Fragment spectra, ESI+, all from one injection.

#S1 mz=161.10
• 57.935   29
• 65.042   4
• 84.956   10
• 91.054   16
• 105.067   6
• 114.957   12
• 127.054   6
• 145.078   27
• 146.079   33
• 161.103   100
Unknown. RT 15.8 min.

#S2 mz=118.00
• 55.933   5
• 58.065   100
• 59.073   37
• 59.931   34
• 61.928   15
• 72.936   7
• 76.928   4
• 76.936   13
Likely inorganic or metal-containing ion. A better scan would help confirm this. Estimated probability 0.78. RT 15.8 min.

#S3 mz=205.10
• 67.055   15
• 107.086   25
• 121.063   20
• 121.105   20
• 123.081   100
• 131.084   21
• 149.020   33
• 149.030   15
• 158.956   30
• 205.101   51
Unassigned. RT 15.8 min.

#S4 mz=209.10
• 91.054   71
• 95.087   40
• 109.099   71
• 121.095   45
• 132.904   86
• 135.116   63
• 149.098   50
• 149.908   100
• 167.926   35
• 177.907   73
Likely inorganic or metal-containing ion. A better scan would help confirm this. Estimated probability 0.78. RT 15.8 min.

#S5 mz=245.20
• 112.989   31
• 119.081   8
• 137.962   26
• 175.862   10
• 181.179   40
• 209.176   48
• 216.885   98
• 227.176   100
Likely inorganic or metal-containing ion. A better scan would help confirm this. Estimated probability 0.78. The spectrum may be mixed. RT 15.8 min.

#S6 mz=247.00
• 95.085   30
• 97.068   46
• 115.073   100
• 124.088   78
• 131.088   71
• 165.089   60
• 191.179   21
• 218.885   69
Likely inorganic or metal-containing ion. A better scan would help confirm this. Estimated probability 0.78. RT 15.8 min.

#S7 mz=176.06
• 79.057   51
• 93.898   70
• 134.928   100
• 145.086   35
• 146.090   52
Likely inorganic or metal-containing ion. A better scan would help confirm this. Estimated probability 0.78. RT 15.8 min.

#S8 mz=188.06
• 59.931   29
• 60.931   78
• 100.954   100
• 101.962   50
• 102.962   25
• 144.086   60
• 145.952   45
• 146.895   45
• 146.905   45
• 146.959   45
Likely inorganic or metal-containing ion. A better scan would help confirm this. Estimated probability 0.78. RT 15.8 min.

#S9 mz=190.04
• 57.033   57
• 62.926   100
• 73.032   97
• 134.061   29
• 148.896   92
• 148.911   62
Likely inorganic or metal-containing ion. A better scan would help confirm this. Estimated probability 0.78. RT 15.8 min.

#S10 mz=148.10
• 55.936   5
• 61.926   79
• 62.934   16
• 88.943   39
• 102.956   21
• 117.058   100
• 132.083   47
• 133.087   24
Likely inorganic or metal-containing ion. A better scan would help confirm this. Estimated probability 0.78. RT 15.9 min.

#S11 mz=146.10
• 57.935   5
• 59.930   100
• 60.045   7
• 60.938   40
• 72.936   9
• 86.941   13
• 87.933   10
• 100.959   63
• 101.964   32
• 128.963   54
Likely inorganic or metal-containing ion. Estimated probability 0.80. RT 15.9 min.

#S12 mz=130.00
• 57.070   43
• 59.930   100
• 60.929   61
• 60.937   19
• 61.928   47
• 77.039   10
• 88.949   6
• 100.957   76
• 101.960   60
Likely inorganic or metal-containing ion. Estimated probability 0.80. RT 15.9 min.

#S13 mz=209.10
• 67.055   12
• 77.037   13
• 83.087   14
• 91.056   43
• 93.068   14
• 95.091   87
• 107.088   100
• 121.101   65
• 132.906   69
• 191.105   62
Likely inorganic or metal-containing ion. A better scan would help confirm this. Estimated probability 0.78. RT 15.9 min.

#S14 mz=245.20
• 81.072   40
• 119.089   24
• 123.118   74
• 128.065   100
Likely inorganic or metal-containing ion. A better scan would help confirm this. Estimated probability 0.78. RT 15.9 min.

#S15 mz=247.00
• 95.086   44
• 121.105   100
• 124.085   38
Likely inorganic or metal-containing ion. A better scan would help confirm this. Estimated probability 0.78. RT 15.9 min.

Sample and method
Sample origin: Mus musculus
Mass spectrometer: ABI Sciex 5600 TripleTOF
Genotype: wild type
Treatment: untreated control
Material: serum
Sample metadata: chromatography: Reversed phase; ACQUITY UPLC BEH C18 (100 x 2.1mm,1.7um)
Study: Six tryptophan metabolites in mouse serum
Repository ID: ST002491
